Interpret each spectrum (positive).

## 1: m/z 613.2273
picco 613.2277 int. 383 <C32H37O12+ precursor>
picco 417.1543 int. 137 <C22H25O8+>
picco 387.1440 int. 64 <C21H23O7+>
picco 385.1280 int. 193 <C21H21O7+>
picco 235.0964 int. 54 <C13H15O4+>
picco 233.0810 int. 58 <C13H13O4+>
picco 205.0860 int. 50 <C12H13O3+>
picco 181.0495 int. 323 <C9H9O4+>
picco 173.0599 int. 232 <C11H9O2+>
picco 167.0704 int. 999 <C9H11O3+>
picco 155.0603 int. 49
picco 147.0441 int. 78 <C9H7O2+>
picco 145.0648 int. 134 <C10H9O+>
picco 137.0596 int. 63 <C8H9O2+>
picco 123.0443 int. 80 <C7H7O2+>
picco 119.0495 int. 46 <C8H7O+>
picco 117.0702 int. 80 <C9H9+>
picco 115.0545 int. 49 <C9H7+>
picco 91.0548 int. 49 <C7H7+>
Annotation?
Ion formula probably C32H37O12+. Confidence 0.82. Energy setting: 27.5.

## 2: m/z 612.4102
picco 477.2833 int. 447
picco 211.1326 int. 312 <C12H19O3+>
picco 193.1223 int. 477 <C12H17O2+>
picco 133.1014 int. 495 <C10H13+>
picco 131.0854 int. 306 <C10H11+>
picco 121.1013 int. 318 <C9H13+>
picco 119.0858 int. 512 <C9H11+>
picco 117.0699 int. 282 <C9H9+>
picco 107.0860 int. 399 <C8H11+>
picco 105.0703 int. 650 <C8H9+>
picco 95.0859 int. 533 <C7H11+>
picco 95.0496 int. 416 <C6H7O+>
picco 93.0704 int. 772 <C7H9+>
picco 91.0546 int. 884 <C7H7+>
picco 83.0862 int. 310 <C6H11+>
picco 83.0497 int. 298 <C5H7O+>
picco 81.0705 int. 999 <C6H9+>
picco 81.0341 int. 451 <C5H5O+>
picco 79.0548 int. 853 <C6H7+>
picco 69.0705 int. 310 <C5H9+>
picco 67.0550 int. 813 <C5H7+>
picco 55.0551 int. 349 <C4H7+>
Identity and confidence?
Ion formula probably C33H58NO9+. Confidence 0.63. Energy setting: 27.5.

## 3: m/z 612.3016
picco 385.1275 int. 195
picco 318.0684 int. 198
picco 317.0653 int. 164 <C16H13O7+>
picco 207.0650 int. 598 <C11H11O4+>
picco 198.1122 int. 217 <C10H16NO3+>
picco 191.1430 int. 498 <C13H19O+>
picco 181.0494 int. 536 <C9H9O4+>
picco 175.0394 int. 262 <C10H7O3+>
picco 173.0598 int. 167 <C11H9O2+>
picco 167.0702 int. 999 <C9H11O3+>
picco 163.0390 int. 130 <C9H7O3+>
picco 147.0439 int. 249 <C9H7O2+>
picco 145.0646 int. 152 <C10H9O+>
picco 137.0597 int. 183 <C8H9O2+>
picco 123.0441 int. 138 <C7H7O2+>
picco 119.0492 int. 224 <C8H7O+>
picco 107.0858 int. 270 <C8H11+>
picco 105.0702 int. 123 <C8H9+>
picco 97.0287 int. 159 <C5H5O2+>
picco 91.0546 int. 195 <C7H7+>
picco 85.0290 int. 170 <C4H5O2+>
picco 69.0340 int. 190 <C4H5O+>
Annotation?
Ion formula probably C30H46NO12+. Confidence 0.55. Energy setting: 27.5.

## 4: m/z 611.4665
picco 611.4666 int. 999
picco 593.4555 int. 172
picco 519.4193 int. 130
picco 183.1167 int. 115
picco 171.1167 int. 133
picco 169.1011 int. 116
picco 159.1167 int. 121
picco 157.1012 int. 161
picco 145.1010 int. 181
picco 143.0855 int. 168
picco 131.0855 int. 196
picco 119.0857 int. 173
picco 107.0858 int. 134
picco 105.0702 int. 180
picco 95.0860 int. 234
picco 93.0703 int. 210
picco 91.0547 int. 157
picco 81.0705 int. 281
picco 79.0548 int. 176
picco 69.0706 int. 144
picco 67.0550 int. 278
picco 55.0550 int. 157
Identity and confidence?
Fragments with one fitting formula: 171.1167 C13H15+, 169.1011 C13H13+, 159.1167 C12H15+, 157.1012 C12H13+, 145.1010 C11H13+, 143.0855 C11H11+, 131.0855 C10H11+, 119.0857 C9H11+, 107.0858 C8H11+, 105.0702 C8H9+, 95.0860 C7H11+, 93.0703 C7H9+, 91.0547 C7H7+. Commonly read as 91.0547 (benzyl or tropylium), though other structures fit. Energy setting: 27.5.

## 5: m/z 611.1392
picco 449.0865 int. 911 <C24H17O9+>
picco 327.0493 int. 56
picco 309.0392 int. 97 <C17H9O6+>
picco 297.0392 int. 999 <C16H9O6+>
picco 269.0444 int. 104 <C15H9O5+>
picco 213.0546 int. 43 <C13H9O3+>
picco 147.0440 int. 47 <C9H7O2+>
picco 123.0443 int. 146 <C7H7O2+>
picco 85.0290 int. 60 <C4H5O2+>
Identity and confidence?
Likely formula C30H26O14 ([M+H]+, ion C30H27O14+). Confidence 0.85. Energy setting: 27.5.

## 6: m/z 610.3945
picco 575.3587 int. 267 <C33H51O8+ (loss of H2O + NH3)>
picco 365.2321 int. 260 <C21H33O5+>
picco 291.1953 int. 999 <C18H27O3+>
picco 285.1693 int. 397 <C15H25O5+>
picco 227.1278 int. 223 <C12H19O4+>
picco 211.1327 int. 382 <C12H19O3+>
picco 193.1223 int. 323 <C12H17O2+>
picco 131.0857 int. 207 <C10H11+>
picco 119.0858 int. 277 <C9H11+>
picco 107.0859 int. 261 <C8H11+>
picco 105.0704 int. 410 <C8H9+>
picco 95.0860 int. 304 <C7H11+>
picco 95.0496 int. 254 <C6H7O+>
picco 93.0704 int. 390 <C7H9+>
picco 91.0545 int. 440 <C7H7+>
picco 83.0861 int. 244 <C6H11+>
picco 81.0705 int. 457 <C6H9+>
picco 81.0342 int. 402 <C5H5O+>
picco 79.0549 int. 513 <C6H7+>
picco 69.0707 int. 322 <C5H9+>
picco 67.0551 int. 537 <C5H7+>
picco 55.0551 int. 340 <C4H7+>
What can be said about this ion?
Likely formula C33H52O9 ([M+NH4]+, ion C33H56NO9+). Confidence 0.88. Energy setting: 27.5.

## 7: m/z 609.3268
picco 609.3271 int. 902 <C32H49O11+ precursor>
picco 211.1329 int. 528 <C12H19O3+>
picco 193.1224 int. 313 <C12H17O2+>
picco 135.1170 int. 328 <C10H15+>
picco 119.0858 int. 211 <C9H11+>
picco 111.0445 int. 179 <C6H7O2+>
picco 109.0288 int. 184 <C6H5O2+>
picco 107.0859 int. 312 <C8H11+>
picco 105.0703 int. 238 <C8H9+>
picco 97.0288 int. 188 <C5H5O2+>
picco 95.0860 int. 173 <C7H11+>
picco 95.0496 int. 268 <C6H7O+>
picco 93.0704 int. 506 <C7H9+>
picco 91.0547 int. 404 <C7H7+>
picco 85.0291 int. 175 <C4H5O2+>
picco 83.0862 int. 173 <C6H11+>
picco 83.0498 int. 262 <C5H7O+>
picco 81.0705 int. 417 <C6H9+>
picco 81.0342 int. 999 <C5H5O+>
picco 79.0549 int. 523 <C6H7+>
picco 67.0551 int. 579 <C5H7+>
picco 55.0551 int. 251 <C4H7+>
Identity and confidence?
Ion formula probably C32H49O11+. Confidence 0.81. Energy setting: 27.5.

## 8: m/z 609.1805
picco 463.1238 int. 107 <C22H23O11+>
picco 445.1125 int. 58 <C22H21O10+>
picco 427.1027 int. 158 <C22H19O9+>
picco 409.0937 int. 69
picco 383.0753 int. 57
picco 359.0764 int. 189 <C18H15O8+>
picco 355.0813 int. 49 <C19H15O7+>
picco 329.0656 int. 88 <C17H13O7+>
picco 317.0655 int. 999 <C16H13O7+>
picco 163.0603 int. 57 <C6H11O5+>
picco 137.0233 int. 54 <C7H5O3+>
picco 129.0548 int. 119 <C6H9O3+>
picco 117.0553 int. 48 <C5H9O3+>
picco 111.0447 int. 57 <C6H7O2+>
picco 99.0446 int. 43 <C5H7O2+>
picco 85.0290 int. 470 <C4H5O2+>
picco 83.0498 int. 82 <C5H7O+>
picco 73.0291 int. 79 <C3H5O2+>
picco 71.0499 int. 405 <C4H7O+>
picco 57.0343 int. 91 <C3H5O+>
What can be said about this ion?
[M+H]+ of C28H32O15; a weak lead is Calendoflaside, COc1cc(-c2oc3cc(O)cc(O)c3c(=O)c2OC2OC(C)C(O)C(O)C2OC2OC(C)C(O)C(O)C2O)ccc1O or something close to it. Confidence 0.52. Energy setting: 27.5.

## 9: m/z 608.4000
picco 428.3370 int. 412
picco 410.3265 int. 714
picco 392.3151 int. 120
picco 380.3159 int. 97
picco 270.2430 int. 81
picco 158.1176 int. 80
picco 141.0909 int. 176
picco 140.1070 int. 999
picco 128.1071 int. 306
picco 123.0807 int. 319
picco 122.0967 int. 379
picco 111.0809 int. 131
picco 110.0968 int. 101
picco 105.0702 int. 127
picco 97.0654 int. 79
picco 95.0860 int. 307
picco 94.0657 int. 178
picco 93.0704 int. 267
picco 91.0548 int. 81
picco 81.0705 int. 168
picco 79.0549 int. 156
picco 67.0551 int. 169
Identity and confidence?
Neutral losses: C6H12O6 to 428.3370. Tentative formulas, best first: C30H58NO11+ (score 0.60, explains 81%). Assuming C30H58NO11+: assigned ions: 428.3370 C24H46NO5+, 410.3265 C24H44NO4+, 380.3159 C23H42NO3+, 270.2430 C16H32NO2+, 158.1176 C8H16NO2+, 141.0909 C8H13O2+, 123.0807 C8H11O+, 111.0809 C7H11O+, 105.0702 C8H9+, 97.0654 C6H9O+, 95.0860 C7H11+, 93.0704 C7H9+, 91.0548 C7H7+, 81.0705 C6H9+, 79.0549 C6H7+, 67.0551 C5H7+. Energy setting: 27.5.

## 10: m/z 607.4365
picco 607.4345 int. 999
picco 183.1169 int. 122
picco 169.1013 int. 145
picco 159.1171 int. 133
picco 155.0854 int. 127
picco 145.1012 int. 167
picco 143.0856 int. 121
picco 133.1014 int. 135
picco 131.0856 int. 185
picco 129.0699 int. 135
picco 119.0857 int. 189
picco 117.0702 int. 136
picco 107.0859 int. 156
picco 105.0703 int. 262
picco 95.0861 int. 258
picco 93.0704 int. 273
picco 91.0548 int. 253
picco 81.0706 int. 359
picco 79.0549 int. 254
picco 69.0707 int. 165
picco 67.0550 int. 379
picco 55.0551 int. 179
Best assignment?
Fragments with one fitting formula: 169.1013 C13H13+, 159.1171 C12H15+, 155.0854 C12H11+, 145.1012 C11H13+, 143.0856 C11H11+, 133.1014 C10H13+, 131.0856 C10H11+, 129.0699 C10H9+, 119.0857 C9H11+, 117.0702 C9H9+, 107.0859 C8H11+, 105.0703 C8H9+, 95.0861 C7H11+, 93.0704 C7H9+. Energy setting: 27.5.

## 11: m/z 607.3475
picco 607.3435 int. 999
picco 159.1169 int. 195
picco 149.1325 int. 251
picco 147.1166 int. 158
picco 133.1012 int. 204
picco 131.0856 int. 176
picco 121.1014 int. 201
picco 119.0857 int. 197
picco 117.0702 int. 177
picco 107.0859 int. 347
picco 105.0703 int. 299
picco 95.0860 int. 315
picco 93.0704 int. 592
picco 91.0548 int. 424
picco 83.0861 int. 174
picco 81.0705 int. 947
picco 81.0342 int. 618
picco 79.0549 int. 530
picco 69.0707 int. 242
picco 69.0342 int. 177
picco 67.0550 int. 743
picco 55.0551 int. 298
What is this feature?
Fragments with one fitting formula: 159.1169 C12H15+, 149.1325 C11H17+, 147.1166 C11H15+, 133.1012 C10H13+, 131.0856 C10H11+, 121.1014 C9H13+, 119.0857 C9H11+, 117.0702 C9H9+, 107.0859 C8H11+, 105.0703 C8H9+, 95.0860 C7H11+, 93.0704 C7H9+, 91.0548 C7H7+, 83.0861 C6H11+. Commonly read as 91.0548 (benzyl or tropylium), though other structures fit. Energy setting: 27.5.

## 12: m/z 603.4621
picco 603.4617 int. 954 <C37H63O6+ precursor>
picco 291.1953 int. 999 <C18H27O3+>
picco 273.1848 int. 216 <C18H25O2+>
picco 223.1329 int. 166 <C13H19O3+>
picco 119.0860 int. 90 <C9H11+>
picco 109.1015 int. 143 <C8H13+>
picco 107.0859 int. 110 <C8H11+>
picco 105.0702 int. 93 <C8H9+>
picco 97.1016 int. 107 <C7H13+>
picco 97.0289 int. 87 <C5H5O2+>
picco 95.0861 int. 226 <C7H11+>
picco 93.0705 int. 130 <C7H9+>
picco 91.0547 int. 114 <C7H7+>
picco 85.1018 int. 102 <C6H13+>
picco 83.0862 int. 118 <C6H11+>
picco 81.0705 int. 226 <C6H9+>
picco 79.0549 int. 170 <C6H7+>
picco 71.0863 int. 166 <C5H11+>
picco 69.0707 int. 205 <C5H9+>
picco 67.0550 int. 266 <C5H7+>
picco 57.0708 int. 263 <C4H9+>
picco 55.0551 int. 133 <C4H7+>
Which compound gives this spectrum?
Likely formula C37H66O8 ([M+H-2H2O]+, ion C37H63O6+). Confidence 0.73. Energy setting: 27.5.

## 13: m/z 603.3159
picco 603.3143 int. 970 <C33H47O10+ precursor>
picco 585.3054 int. 912 <C33H45O9+ (loss of H2O)>
picco 573.3052 int. 266 <C32H45O9+ (loss of CH2O)>
picco 375.1805 int. 235 <C21H27O6+>
picco 301.1428 int. 999 <C18H21O4+>
picco 273.1484 int. 314 <C17H21O3+>
picco 211.1325 int. 403 <C12H19O3+>
picco 193.1223 int. 330 <C12H17O2+>
picco 189.0546 int. 323 <C11H9O3+>
picco 173.0600 int. 305 <C11H9O2+>
picco 161.0597 int. 270 <C10H9O2+>
picco 119.0858 int. 246 <C9H11+>
picco 105.0702 int. 431 <C8H9+>
picco 95.0496 int. 587 <C6H7O+>
picco 93.0704 int. 328 <C7H9+>
picco 91.0548 int. 515 <C7H7+>
picco 85.0290 int. 285 <C4H5O2+>
picco 81.0705 int. 396 <C6H9+>
picco 81.0341 int. 742 <C5H5O+>
picco 79.0549 int. 450 <C6H7+>
picco 67.0550 int. 422 <C5H7+>
picco 55.0551 int. 326 <C4H7+>
Identity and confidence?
Ion formula probably C33H47O10+. Confidence 0.81. Energy setting: 27.5.

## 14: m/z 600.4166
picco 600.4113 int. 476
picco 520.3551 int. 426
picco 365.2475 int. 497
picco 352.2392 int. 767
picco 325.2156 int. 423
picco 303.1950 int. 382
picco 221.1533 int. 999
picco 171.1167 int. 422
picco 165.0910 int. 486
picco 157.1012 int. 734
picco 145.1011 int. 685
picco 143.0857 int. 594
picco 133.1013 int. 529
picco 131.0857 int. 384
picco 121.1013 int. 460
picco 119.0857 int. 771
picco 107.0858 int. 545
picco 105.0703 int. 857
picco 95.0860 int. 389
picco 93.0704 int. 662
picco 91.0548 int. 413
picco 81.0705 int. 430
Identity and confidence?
Fragments with one fitting formula: 171.1167 C13H15+, 157.1012 C12H13+, 145.1011 C11H13+, 143.0857 C11H11+, 133.1013 C10H13+, 131.0857 C10H11+, 121.1013 C9H13+, 119.0857 C9H11+, 107.0858 C8H11+, 105.0703 C8H9+, 95.0860 C7H11+, 93.0704 C7H9+. Energy setting: 27.5.

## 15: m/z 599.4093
picco 599.4090 int. 569 <C40H55O4+ precursor>
picco 247.1693 int. 159 <C16H23O2+>
picco 221.1535 int. 999 <C14H21O2+>
picco 203.1430 int. 172 <C14H19O+>
picco 165.0910 int. 474 <C10H13O2+>
picco 157.1013 int. 167 <C12H13+>
picco 147.0803 int. 236 <C10H11O+>
picco 145.1011 int. 158 <C11H13+>
picco 143.0856 int. 107 <C11H11+>
picco 137.0962 int. 113 <C9H13O+>
picco 135.0804 int. 109 <C9H11O+>
picco 133.1013 int. 125 <C10H13+>
picco 131.0856 int. 107 <C10H11+>
picco 123.0807 int. 104 <C8H11O+>
picco 121.1014 int. 142 <C9H13+>
picco 119.0857 int. 224 <C9H11+>
picco 107.0857 int. 124 <C8H11+>
picco 105.0703 int. 225 <C8H9+>
picco 95.0860 int. 123 <C7H11+>
picco 93.0704 int. 205 <C7H9+>
picco 91.0548 int. 128 <C7H7+>
picco 81.0705 int. 130 <C6H9+>
Which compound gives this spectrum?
Ion formula probably C40H55O4+. Confidence 0.81. Energy setting: 27.5.

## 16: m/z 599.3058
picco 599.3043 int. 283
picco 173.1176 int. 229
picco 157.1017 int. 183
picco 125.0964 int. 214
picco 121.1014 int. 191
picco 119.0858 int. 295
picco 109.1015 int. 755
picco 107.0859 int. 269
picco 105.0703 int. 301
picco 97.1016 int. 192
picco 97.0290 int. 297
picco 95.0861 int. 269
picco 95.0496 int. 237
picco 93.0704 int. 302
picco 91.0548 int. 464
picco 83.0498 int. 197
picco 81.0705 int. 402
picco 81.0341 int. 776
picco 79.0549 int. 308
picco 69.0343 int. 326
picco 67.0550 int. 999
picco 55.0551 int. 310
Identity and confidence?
Fragments with one fitting formula: 173.1176 C9H17O3+, 157.1017 C12H13+, 125.0964 C8H13O+, 121.1014 C9H13+, 119.0858 C9H11+, 109.1015 C8H13+, 107.0859 C8H11+, 105.0703 C8H9+, 97.1016 C7H13+, 95.0861 C7H11+, 95.0496 C6H7O+, 93.0704 C7H9+. Energy setting: 27.5.

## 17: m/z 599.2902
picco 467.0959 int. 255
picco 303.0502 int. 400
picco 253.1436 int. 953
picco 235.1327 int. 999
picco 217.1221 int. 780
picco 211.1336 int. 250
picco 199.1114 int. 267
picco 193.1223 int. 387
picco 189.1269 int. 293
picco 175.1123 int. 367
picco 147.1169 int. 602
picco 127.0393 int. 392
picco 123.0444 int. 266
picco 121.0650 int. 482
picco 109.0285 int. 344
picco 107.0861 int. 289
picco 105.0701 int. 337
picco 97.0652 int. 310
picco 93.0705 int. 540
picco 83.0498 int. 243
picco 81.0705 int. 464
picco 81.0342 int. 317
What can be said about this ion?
Tentative formulas, best first: C26H47O15+ (score 0.69, explains 77%). If right, neutral C26H46O15, [M+H]+. Assuming C26H47O15+: fragment formulas: 303.0502 C15H11O7+, 253.1436 C14H21O4+, 235.1327 C14H19O3+, 217.1221 C14H17O2+, 211.1336 C12H19O3+, 199.1114 C14H15O+, 193.1223 C12H17O2+, 189.1269 C13H17O+, 175.1123 C12H15O+, 147.1169 C11H15+, 127.0393 C6H7O3+, 123.0444 C7H7O2+, 121.0650 C8H9O+, 109.0285 C6H5O2+, 107.0861 C8H11+, 105.0701 C8H9+, 97.0652 C6H9O+, 93.0705 C7H9+, 83.0498 C5H7O+, 81.0705 C6H9+, 81.0342 C5H5O+. Energy setting: 27.5.

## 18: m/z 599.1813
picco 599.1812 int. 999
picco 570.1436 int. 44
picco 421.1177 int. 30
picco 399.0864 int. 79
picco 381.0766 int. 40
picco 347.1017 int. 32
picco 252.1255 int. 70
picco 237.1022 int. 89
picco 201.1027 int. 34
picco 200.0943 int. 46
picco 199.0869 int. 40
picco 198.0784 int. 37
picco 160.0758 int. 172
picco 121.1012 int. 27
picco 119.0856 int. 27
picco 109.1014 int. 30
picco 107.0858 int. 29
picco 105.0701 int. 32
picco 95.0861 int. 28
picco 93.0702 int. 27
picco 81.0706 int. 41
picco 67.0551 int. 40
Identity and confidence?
Fragments with one fitting formula: 121.1012 C9H13+, 119.0856 C9H11+, 109.1014 C8H13+, 107.0858 C8H11+, 105.0701 C8H9+, 93.0702 C7H9+. Tentative formulas, best first: C36H27N2O7+ (score 0.28, explains 82%). Energy setting: 27.5.

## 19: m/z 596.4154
picco 333.2419 int. 410 <C21H33O3+>
picco 285.1689 int. 516
picco 259.2061 int. 549 <C18H27O+>
picco 211.1328 int. 430 <C12H19O3+>
picco 193.1220 int. 425 <C12H17O2+>
picco 147.1170 int. 511 <C11H15+>
picco 133.1014 int. 450 <C10H13+>
picco 131.0857 int. 294 <C10H11+>
picco 121.1015 int. 330 <C9H13+>
picco 119.0857 int. 618 <C9H11+>
picco 107.0860 int. 394 <C8H11+>
picco 105.0704 int. 878 <C8H9+>
picco 95.0861 int. 481 <C7H11+>
picco 95.0497 int. 379 <C6H7O+>
picco 93.0703 int. 574 <C7H9+>
picco 91.0548 int. 999 <C7H7+>
picco 83.0862 int. 310 <C6H11+>
picco 81.0705 int. 694 <C6H9+>
picco 81.0342 int. 609 <C5H5O+>
picco 79.0549 int. 719 <C6H7+>
picco 67.0550 int. 696 <C5H7+>
picco 55.0550 int. 378 <C4H7+>
Best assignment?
Ion formula probably C33H58NO8+. Energy setting: 27.5.

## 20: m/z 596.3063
picco 399.2159 int. 45 <C24H31O5+>
picco 369.1173 int. 43
picco 207.0652 int. 999 <C11H11O4+>
picco 175.0390 int. 295 <C10H7O3+>
picco 147.0440 int. 140 <C9H7O2+>
picco 137.0961 int. 93 <C9H13O+>
picco 135.1169 int. 82 <C10H15+>
picco 121.1013 int. 72 <C9H13+>
picco 119.0858 int. 55 <C9H11+>
picco 119.0494 int. 157 <C8H7O+>
picco 109.1016 int. 99 <C8H13+>
picco 95.0860 int. 56 <C7H11+>
picco 91.0547 int. 93 <C7H7+>
Annotation?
Ion formula probably C30H46NO11+. Confidence 0.78. Energy setting: 27.5.

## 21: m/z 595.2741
picco 416.1461 int. 166 <C22H24O8+•>
picco 208.0688 int. 98
picco 207.0650 int. 999 <C11H11O4+>
picco 191.1431 int. 615 <C13H19O+>
picco 181.0494 int. 256 <C9H9O4+>
picco 175.0389 int. 396 <C10H7O3+>
picco 167.0704 int. 117 <C9H11O3+>
picco 147.0442 int. 285 <C9H7O2+>
picco 133.1010 int. 121 <C10H13+>
picco 131.0491 int. 83 <C9H7O+>
picco 121.1013 int. 128 <C9H13+>
picco 119.0857 int. 79 <C9H11+>
picco 119.0494 int. 254 <C8H7O+>
picco 109.1021 int. 79 <C8H13+>
picco 107.0859 int. 468 <C8H11+>
picco 105.0703 int. 138 <C8H9+>
picco 95.0860 int. 91 <C7H11+>
picco 93.0703 int. 120 <C7H9+>
picco 91.0547 int. 258 <C7H7+>
picco 85.0289 int. 97 <C4H5O2+>
picco 83.0497 int. 86 <C5H7O+>
picco 69.0342 int. 93 <C4H5O+>
Best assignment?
Likely formula C30H42O12 ([M+H]+, ion C30H43O12+). Confidence 0.76. Energy setting: 27.5.

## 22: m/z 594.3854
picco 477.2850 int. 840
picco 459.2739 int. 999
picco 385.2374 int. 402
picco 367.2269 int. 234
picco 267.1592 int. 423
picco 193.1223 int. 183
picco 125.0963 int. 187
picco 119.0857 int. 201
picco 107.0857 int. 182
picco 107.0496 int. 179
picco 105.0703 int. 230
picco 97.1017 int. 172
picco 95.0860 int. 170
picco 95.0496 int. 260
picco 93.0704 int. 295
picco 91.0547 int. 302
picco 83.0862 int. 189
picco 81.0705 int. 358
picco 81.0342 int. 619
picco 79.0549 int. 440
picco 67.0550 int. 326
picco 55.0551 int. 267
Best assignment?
Fragments with one fitting formula: 125.0963 C8H13O+, 119.0857 C9H11+, 107.0857 C8H11+, 107.0496 C7H7O+, 105.0703 C8H9+, 97.1017 C7H13+, 95.0860 C7H11+, 95.0496 C6H7O+, 93.0704 C7H9+, 91.0547 C7H7+. Commonly read as 91.0547 (benzyl or tropylium), though other structures fit. Energy setting: 27.5.

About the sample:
Organism listed for the study: Carya illinoinensis
Mass spectrometer: Q Exactive
Title: Reference metabolome of Carya illinoinensis, several tissues, redundant spectra removed
